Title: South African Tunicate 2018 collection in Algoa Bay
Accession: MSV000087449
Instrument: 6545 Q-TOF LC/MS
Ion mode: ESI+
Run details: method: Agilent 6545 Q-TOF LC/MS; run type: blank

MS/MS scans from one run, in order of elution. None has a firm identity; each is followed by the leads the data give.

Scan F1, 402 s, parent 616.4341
Large, over 40% | 475.416 [C31H55O3+ loss of C2H8NO4P]; 476.420
Medium, 10 to 40% | 90.065; 129.054 [C6H9O3+]; 145.100 [C11H13+]; 177.115; 215.133; 254.144; 552.139
Small, up to 10% | 87.044; 89.059; 97.100 [C7H13+]; 107.087; 116.079; 121.100; 157.090; 233.118 [C14H17O3+]; 259.237; 263.168; 317.316; 383.451; 402.380; 403.472; 439.941; 477.122; 481.841; 520.323; 593.376
Annotation: Likely the lipid LPE 28:3 (C33H62NO7P, [M+H]+).

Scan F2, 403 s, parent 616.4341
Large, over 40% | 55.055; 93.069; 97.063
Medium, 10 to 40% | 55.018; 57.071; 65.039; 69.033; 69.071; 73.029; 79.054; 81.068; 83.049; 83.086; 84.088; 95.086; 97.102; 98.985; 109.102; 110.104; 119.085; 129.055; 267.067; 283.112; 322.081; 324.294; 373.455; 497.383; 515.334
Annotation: Ion formula probably C33H63NO7P+.

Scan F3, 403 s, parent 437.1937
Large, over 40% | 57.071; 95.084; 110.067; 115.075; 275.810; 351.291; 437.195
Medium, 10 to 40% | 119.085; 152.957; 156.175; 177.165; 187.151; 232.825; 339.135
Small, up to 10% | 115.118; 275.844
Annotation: Ion formula probably C24H30NaO6+. A better scan would help confirm this.

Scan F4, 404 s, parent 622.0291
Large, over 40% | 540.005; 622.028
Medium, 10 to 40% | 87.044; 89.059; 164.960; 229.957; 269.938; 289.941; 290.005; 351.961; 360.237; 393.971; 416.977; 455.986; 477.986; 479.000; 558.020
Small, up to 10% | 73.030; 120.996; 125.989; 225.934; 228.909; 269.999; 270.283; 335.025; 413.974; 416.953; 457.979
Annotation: By mass alone: 89.059 C4H9O2+, 87.044 C4H7O2+. Commonly read as 89.059 (polyethylene glycol unit), though other structures fit.

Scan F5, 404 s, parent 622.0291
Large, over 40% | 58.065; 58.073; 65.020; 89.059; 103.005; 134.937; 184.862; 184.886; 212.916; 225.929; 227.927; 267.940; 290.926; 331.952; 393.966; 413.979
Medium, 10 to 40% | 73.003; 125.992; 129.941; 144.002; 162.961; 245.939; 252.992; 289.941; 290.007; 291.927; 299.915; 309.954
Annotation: By mass alone: 89.059 C4H9O2+, 58.065 C3H8N+. Commonly read as 89.059 (polyethylene glycol unit), though other structures fit.

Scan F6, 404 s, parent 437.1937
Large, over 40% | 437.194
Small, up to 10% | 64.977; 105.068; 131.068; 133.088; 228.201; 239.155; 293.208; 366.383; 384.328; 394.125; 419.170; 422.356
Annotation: Ion formula probably C24H30NaO6+. A better scan would help confirm this.

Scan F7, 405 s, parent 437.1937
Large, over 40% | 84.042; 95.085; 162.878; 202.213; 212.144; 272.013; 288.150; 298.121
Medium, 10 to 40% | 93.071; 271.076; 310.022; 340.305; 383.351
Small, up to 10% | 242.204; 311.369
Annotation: Ion formula probably C24H30NaO6+. A better scan would help confirm this. Some main peaks are unassigned, so the spectrum may be mixed.

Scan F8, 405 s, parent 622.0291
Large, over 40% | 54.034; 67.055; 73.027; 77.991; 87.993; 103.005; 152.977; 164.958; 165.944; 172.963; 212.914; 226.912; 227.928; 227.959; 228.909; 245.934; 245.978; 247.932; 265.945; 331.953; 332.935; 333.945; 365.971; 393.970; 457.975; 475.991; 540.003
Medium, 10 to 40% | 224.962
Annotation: By mass alone: 67.055 C5H7+, 54.034 C3H4N+.

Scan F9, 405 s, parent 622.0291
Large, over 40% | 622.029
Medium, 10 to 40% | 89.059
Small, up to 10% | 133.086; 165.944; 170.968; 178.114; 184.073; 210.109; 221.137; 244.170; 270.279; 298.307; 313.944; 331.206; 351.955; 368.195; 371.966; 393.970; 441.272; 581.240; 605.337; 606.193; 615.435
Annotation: By mass alone: 133.086 C6H13O3+, 89.059 C4H9O2+. Commonly read as 133.086 (polyethylene glycol unit), 89.059 (polyethylene glycol unit), though other structures fit.

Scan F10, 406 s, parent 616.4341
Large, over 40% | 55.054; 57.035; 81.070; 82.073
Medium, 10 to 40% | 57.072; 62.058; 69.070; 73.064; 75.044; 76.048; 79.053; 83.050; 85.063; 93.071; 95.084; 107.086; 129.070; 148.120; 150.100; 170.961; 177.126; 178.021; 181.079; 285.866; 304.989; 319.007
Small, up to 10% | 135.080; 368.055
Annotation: Tentatively the lipid PE 28:1 (C33H64NO8P, [M+H-H2O]+).

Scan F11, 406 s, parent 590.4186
Large, over 40% | 57.070 [C4H9+]
Medium, 10 to 40% | 55.018 [C3H3O+]; 57.034 [C3H5O+]; 62.059 [C2H8NO+]; 71.084; 73.029 [C3H5O2+]; 73.066; 81.070 [C6H9+]; 89.059; 93.068; 97.103; 98.103; 99.043; 103.037; 129.055 [C6H9O3+]; 162.135; 243.106; 245.079 [C7H18O7P+]; 245.188; 285.217; 316.304; 349.203; 393.004; 484.282
Small, up to 10% | 83.051; 124.016 [C2H7NO3P+]; 418.402; 421.986
Annotation: Tentatively the lipid PE 26:0 (C31H62NO8P, [M+H-H2O]+).

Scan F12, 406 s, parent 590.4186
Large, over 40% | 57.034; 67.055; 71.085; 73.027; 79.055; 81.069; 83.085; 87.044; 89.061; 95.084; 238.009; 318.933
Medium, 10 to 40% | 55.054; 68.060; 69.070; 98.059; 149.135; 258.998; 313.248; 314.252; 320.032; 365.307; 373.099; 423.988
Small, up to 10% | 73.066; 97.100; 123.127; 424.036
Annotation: By mass alone: 97.100 C7H13+, 87.044 C4H7O2+, 83.085 C6H11+, 81.069 C6H9+, 79.055 C6H7+, 71.085 C5H11+, 69.070 C5H9+, 67.055 C5H7+, 57.034 C3H5O+, 55.054 C4H7+.

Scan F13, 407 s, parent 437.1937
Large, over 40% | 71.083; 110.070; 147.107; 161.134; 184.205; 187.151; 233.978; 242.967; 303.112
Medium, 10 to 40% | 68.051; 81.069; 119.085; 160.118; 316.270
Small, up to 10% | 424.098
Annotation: Ion formula probably C24H30NaO6+. A better scan would help confirm this. Some main peaks are unassigned, so the spectrum may be mixed.

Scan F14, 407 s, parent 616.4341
Large, over 40% | 55.019 [C3H3O+]; 55.055 [C4H7+]; 63.007 [CH3O3+]; 67.055 [C5H7+]; 68.058; 81.069 [C6H9+]; 89.059; 121.101 [C9H13+]; 129.054 [C6H9O3+]; 133.100; 159.118
Medium, 10 to 40% | 57.071; 62.060 [C2H8NO+]; 65.039 [C5H5+]; 71.048; 83.050 [C5H7O+]; 83.086 [C6H11+]; 98.061; 123.116 [C9H15+]; 151.111 [C10H15O+]; 161.118; 183.117 [C14H15+]; 191.142; 203.131 [C13H17NO+•]; 322.042; 537.369 [C31H54O5P+ loss of C2H9NO2]; 584.415; 599.316
Annotation: Ion formula C33H63NO7P+; adduct and structure open. Class: Glycerophospholipids. A better scan would help confirm this.

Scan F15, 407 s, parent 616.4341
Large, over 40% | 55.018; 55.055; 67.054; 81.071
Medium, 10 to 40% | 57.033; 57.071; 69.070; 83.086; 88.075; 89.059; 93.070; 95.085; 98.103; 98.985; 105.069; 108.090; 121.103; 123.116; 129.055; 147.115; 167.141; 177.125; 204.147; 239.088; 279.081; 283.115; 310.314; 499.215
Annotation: Ion formula probably C33H63NO7P+. A better scan would help confirm this.

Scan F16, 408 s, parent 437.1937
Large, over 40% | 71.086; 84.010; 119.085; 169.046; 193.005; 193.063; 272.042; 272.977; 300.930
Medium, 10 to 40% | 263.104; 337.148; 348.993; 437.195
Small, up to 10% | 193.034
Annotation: Ion formula probably C24H30NaO6+. A better scan would help confirm this. Some main peaks are unassigned, so the spectrum may be mixed.

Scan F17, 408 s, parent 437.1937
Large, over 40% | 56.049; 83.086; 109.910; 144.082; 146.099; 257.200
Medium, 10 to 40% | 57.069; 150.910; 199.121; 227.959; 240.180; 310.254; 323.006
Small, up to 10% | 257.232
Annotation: Ion formula probably C24H30NaO6+. A better scan would help confirm this. Some main peaks are unassigned, so the spectrum may be mixed.

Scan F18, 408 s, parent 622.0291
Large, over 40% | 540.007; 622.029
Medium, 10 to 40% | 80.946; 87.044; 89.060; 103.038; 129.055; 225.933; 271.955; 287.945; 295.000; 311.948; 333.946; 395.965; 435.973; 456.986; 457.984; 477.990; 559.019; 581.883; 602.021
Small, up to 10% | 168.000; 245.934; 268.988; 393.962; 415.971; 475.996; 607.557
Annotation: Precursor loses HF to 602.021. By mass alone: 89.060 C4H9O2+, 87.044 C4H7O2+. Commonly read as 89.060 (polyethylene glycol unit), though other structures fit.

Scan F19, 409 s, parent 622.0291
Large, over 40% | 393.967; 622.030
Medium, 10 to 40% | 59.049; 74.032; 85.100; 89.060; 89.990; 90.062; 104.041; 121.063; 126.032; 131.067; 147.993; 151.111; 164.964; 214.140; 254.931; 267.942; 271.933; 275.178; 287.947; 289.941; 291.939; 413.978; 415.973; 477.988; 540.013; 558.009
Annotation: By mass alone: 89.060 C4H9O2+, 59.049 C3H7O+. Commonly read as 89.060 (polyethylene glycol unit), though other structures fit.
